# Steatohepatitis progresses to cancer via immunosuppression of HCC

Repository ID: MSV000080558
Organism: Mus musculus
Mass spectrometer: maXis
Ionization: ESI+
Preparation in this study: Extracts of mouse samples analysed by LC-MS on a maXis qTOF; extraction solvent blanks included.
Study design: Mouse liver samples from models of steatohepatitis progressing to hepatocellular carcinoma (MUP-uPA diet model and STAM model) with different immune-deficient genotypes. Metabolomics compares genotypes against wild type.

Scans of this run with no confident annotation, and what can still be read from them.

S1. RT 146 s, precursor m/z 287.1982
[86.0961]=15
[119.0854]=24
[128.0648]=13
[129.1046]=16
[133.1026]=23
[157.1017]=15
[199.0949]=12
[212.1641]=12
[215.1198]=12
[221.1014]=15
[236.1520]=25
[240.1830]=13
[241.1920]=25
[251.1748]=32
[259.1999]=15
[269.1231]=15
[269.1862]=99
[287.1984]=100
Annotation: Mass differences fit CH2O2 to 241.1920. Fragments with one fitting formula: 119.0854 C9H11+, 86.0961 C5H12N+. Formula: undetermined. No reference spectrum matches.

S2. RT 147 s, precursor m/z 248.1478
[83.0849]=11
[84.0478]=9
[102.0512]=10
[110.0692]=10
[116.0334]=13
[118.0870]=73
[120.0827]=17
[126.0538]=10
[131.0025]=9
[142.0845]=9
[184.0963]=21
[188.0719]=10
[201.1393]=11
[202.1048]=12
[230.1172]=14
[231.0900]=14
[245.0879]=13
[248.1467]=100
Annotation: Mass differences fit C2H6O to 202.1048. The ion is C11H22NO5+. This scan alone may not settle the call.

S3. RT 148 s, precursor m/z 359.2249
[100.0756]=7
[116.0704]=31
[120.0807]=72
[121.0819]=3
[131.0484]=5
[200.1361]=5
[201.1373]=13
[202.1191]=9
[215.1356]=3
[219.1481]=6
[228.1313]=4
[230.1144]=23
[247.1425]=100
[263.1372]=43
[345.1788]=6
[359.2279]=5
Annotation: Assigned ions: 263.1372 C14H19N2O3+, 247.1425 C14H19N2O2+, 120.0807 C8H10N+, 116.0704 C5H10NO2+. Ion formula probably C16H31N4O5+. Confidence 0.59.

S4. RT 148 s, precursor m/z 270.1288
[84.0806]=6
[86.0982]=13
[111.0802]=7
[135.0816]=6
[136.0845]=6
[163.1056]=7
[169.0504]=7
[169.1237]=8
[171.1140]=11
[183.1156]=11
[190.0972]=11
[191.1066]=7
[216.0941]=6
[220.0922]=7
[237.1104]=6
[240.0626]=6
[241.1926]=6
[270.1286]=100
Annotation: Ion formula probably C11H21NNaO5+. This ion alone may not settle the call.

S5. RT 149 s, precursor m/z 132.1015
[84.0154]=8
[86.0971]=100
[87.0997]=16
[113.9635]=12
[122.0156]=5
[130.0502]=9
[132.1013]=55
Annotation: Mass differences fit CH2O2 to 86.0971. Tentatively Leucine, CC(C)CC(N)C(=O)O or a related isomer (C6H13NO2, [M+H]+). Confidence 0.61.
Chance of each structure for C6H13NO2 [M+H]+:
  Leucine, CC(C)CC(N)C(=O)O: 0.61
  Isoleucine, CCC(C)C(N)C(=O)O: 0.07
  other: 0.32

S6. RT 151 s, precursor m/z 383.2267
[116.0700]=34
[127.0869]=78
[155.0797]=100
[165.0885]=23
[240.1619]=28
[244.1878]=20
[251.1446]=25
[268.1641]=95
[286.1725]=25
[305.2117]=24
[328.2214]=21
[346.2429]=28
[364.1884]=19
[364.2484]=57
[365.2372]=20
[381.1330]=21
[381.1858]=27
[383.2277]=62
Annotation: Ion C18H31N4O5+, likely [M+H]+ of C18H30N4O5; structure open. This scan alone may not settle the call. Confidence 0.73.
Chance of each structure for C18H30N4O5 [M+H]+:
  CCC(C)C(NC(=O)C1CCCN1C(=O)CN)C(=O)N1CCCC1C(=O)O: 0.11
  other: 0.89

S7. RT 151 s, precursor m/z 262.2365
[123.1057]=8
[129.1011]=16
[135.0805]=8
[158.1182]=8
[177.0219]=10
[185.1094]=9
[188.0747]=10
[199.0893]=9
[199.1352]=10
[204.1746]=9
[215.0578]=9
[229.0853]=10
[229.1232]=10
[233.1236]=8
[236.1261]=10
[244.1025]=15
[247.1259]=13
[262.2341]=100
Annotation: Ion formula probably C14H32NO3+. This scan alone may not settle the call.

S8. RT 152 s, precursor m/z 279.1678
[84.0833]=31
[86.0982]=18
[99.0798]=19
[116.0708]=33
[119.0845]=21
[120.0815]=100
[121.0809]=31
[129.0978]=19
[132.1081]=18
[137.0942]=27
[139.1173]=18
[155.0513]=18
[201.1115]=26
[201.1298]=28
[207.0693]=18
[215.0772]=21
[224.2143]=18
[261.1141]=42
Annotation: The ion is C15H23N2O3+. This scan alone may not settle the call.

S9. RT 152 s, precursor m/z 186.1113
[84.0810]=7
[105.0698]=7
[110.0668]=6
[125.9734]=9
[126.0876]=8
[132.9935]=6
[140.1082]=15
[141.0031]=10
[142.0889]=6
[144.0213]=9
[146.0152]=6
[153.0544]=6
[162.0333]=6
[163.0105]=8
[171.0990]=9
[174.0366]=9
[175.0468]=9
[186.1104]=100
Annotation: Main product ions: 105.0698 C8H9+, 84.0810 C5H10N+. The ion is C9H16NO3+.

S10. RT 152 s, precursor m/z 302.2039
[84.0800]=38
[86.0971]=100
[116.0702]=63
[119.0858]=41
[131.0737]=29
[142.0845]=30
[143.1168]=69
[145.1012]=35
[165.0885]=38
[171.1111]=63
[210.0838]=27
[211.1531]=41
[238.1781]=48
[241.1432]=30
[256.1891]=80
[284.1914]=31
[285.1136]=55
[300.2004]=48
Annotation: Fragments with one fitting formula: 116.0702 C5H10NO2+, 86.0971 C5H12N+, 84.0800 C5H10N+. Possible markers: 86.0971 (leucine or isoleucine immonium), 84.0800 (lysine or pipecolate immonium). Candidate ion formulas, none certain: C14H28N3O4+, score 0.14. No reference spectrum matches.

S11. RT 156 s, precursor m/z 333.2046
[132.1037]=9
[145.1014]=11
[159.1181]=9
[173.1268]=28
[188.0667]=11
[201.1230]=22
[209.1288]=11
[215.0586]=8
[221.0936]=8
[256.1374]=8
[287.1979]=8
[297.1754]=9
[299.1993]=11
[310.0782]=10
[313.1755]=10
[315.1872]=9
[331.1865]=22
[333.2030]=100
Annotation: Mass differences fit CH2O2 to 287.1979. Assigned ions: 287.1979 C19H27O2+, 145.1014 C11H13+. Ion formula probably C20H29O4+.

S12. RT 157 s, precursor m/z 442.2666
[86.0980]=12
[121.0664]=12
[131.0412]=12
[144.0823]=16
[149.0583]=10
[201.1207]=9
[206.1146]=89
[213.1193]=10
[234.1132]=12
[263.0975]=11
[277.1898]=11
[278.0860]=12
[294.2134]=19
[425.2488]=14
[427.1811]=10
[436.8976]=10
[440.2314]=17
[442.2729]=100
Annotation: The ion is C25H36N3O4+. This scan alone may not settle the call.

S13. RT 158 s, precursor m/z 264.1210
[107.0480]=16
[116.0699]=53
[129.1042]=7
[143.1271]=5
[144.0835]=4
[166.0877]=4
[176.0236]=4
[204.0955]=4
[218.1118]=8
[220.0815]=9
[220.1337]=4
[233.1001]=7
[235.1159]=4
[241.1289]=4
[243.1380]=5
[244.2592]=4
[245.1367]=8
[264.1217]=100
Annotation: Fragments: 220.1337 C13H18NO2+, 116.0699 C5H10NO2+, 107.0480 C7H7O+. Ion C14H18NO4+, likely [M+H]+ of C14H17NO4; structure open. Confidence 0.80.
Chance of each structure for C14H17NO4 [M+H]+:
  1-[2-(2-methoxyphenyl)acetyl]pyrrolidine-2-carboxylic acid, COc1ccccc1CC(=O)N1CCCC1C(=O)O: 0.06
  O=C(O)C1CCCN1C(=O)CCc1ccc(O)cc1 (in silico): 0.05
  other: 0.89

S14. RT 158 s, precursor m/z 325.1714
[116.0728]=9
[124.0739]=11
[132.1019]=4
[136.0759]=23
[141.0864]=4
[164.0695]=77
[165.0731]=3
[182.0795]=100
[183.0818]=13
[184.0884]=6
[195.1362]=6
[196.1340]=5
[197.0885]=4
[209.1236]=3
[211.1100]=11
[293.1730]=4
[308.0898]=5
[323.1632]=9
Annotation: Ion formula probably C16H25N2O5+. This scan alone may not settle the call. Confidence 0.63.

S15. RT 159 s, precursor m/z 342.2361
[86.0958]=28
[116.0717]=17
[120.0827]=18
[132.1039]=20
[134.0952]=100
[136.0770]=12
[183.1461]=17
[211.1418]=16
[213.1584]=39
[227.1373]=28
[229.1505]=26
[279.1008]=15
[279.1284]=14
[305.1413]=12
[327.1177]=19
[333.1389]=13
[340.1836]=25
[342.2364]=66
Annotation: The ion is C17H32N3O4+. This scan alone may not settle the call.

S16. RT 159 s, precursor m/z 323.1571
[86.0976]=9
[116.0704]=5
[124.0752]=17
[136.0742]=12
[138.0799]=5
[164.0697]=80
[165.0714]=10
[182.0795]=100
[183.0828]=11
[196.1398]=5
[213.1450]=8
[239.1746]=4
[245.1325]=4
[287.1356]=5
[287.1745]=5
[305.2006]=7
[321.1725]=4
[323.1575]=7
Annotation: Peaks explained: 182.0795 C9H12NO3+, 164.0697 C9H10NO2+, 136.0742 C8H10NO+, 124.0752 C7H10NO+, 116.0704 C5H10NO2+, 86.0976 C5H12N+. Ion formula probably C16H23N2O5+. Confidence 0.51.

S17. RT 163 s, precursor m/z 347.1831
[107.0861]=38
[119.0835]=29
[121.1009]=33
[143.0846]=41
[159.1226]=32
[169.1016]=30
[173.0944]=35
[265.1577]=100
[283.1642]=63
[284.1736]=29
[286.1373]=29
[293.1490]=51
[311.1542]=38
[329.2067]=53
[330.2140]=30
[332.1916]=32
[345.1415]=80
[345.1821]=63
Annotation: Fragments with one fitting formula: 121.1009 C9H13+, 107.0861 C8H11+. Formula: undetermined. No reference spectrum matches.

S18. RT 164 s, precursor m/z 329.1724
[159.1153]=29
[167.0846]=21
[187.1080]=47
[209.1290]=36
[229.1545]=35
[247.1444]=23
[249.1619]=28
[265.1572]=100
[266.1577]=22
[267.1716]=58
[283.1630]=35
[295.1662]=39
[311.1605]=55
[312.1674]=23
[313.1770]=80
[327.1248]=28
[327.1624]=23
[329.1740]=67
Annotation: Mass differences fit H2O to 311.1605, CH2O2 + H2O to 265.1572. Fragments: 267.1716 C19H23O+, 265.1572 C19H21O+. Ion formula probably C20H25O4+.

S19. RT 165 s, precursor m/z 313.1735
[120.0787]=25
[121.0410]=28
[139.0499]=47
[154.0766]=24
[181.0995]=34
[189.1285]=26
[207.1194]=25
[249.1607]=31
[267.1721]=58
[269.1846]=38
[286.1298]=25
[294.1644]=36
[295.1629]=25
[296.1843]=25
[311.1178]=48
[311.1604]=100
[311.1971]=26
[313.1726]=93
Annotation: Mass differences fit H2O to 295.1629, CO2 to 269.1846. Formula: undetermined. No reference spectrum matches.

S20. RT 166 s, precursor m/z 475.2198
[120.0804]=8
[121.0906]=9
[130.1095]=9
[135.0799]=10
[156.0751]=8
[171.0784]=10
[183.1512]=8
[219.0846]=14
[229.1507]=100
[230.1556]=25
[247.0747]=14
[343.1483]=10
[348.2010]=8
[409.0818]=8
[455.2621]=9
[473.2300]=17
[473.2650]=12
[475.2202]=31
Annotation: Ion C20H35N4O7S+, likely [M+H]+ of C20H34N4O7S; structure open. This scan alone may not settle the call. Confidence 0.93.
Chance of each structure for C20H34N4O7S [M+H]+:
  CCC(C)C(NC(=O)C1CCCN1C(=O)C(CCSC)NC(=O)C(N)CC(=O)O)C(=O)O (in silico): 0.08
  CSCCC(NC(=O)C(N)CC(=O)O)C(=O)N1CCCC1C(=O)NC(CC(C)C)C(=O)O (in silico): 0.03
  other: 0.89

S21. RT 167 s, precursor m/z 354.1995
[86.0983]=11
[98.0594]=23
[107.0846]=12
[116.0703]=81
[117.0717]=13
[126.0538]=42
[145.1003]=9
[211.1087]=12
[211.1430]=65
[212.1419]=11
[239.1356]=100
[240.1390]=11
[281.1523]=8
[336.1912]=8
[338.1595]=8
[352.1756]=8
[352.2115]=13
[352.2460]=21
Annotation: Ion C17H28N3O5+, likely [M+H]+ of C17H27N3O5; structure open. Likely class: Carboxylic acids and derivatives. Confidence 0.92.
Chance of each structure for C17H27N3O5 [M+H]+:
  CCC(C)C(NC(=O)C1CCCN1C=O)C(=O)N1CCCC1C(=O)O (in silico): 0.12
  CC(C)CC(NC(=O)C1CCCN1C=O)C(=O)N1CCCC1C(=O)O (in silico): 0.06
  other: 0.82

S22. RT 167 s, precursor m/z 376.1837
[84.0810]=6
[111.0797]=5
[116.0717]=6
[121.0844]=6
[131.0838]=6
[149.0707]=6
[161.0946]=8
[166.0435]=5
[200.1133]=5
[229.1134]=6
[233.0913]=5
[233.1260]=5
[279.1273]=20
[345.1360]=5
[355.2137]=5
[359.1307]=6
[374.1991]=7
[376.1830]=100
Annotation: Ion C17H27N3NaO5+, likely [M+Na]+ of C17H27N3O5; structure open. This ion alone may not settle the call. Confidence 0.91.

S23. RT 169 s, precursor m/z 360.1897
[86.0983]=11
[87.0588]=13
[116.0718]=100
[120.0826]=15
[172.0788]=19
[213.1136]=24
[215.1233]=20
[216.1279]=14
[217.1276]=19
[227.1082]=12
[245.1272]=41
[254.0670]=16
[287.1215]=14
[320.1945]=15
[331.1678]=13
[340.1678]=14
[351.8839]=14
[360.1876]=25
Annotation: [M+H]+ of C19H25N3O4; probably Phe-Pro-Pro, NC(Cc1ccccc1)C(=O)N1CCCC1C(=O)N1CCCC1C(=O)O or a near isomer. This scan alone may not settle the call. Confidence 0.70.
Chance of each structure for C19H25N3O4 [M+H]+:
  Phe-Pro-Pro, NC(Cc1ccccc1)C(=O)N1CCCC1C(=O)N1CCCC1C(=O)O: 0.70
  other: 0.30

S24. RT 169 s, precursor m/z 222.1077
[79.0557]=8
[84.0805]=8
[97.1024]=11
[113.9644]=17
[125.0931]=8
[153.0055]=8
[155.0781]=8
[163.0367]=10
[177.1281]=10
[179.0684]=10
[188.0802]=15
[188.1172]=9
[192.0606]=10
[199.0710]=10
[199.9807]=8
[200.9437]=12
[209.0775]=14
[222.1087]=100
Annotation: Ion formula probably C10H17NNaO3+. This ion alone may not settle the call.

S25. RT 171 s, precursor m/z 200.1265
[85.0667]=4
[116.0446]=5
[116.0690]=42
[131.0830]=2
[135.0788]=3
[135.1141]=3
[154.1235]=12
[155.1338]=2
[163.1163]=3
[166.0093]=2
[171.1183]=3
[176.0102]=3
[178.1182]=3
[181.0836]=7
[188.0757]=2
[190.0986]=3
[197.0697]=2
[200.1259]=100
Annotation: Fragments: 154.1235 C9H16NO+, 135.0788 C9H11O+, 116.0690 C5H10NO2+. Ion C10H18NO3+, likely [M+H]+ of C10H17NO3; structure open. Likely class: Carboxylic acids and derivatives. Confidence 0.89.
Chance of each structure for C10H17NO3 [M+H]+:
  1-(2-methylbutanoyl)pyrrolidine-2-carboxylic acid, CCC(C)C(=O)N1CCCC1C(=O)O: 0.14
  other: 0.86
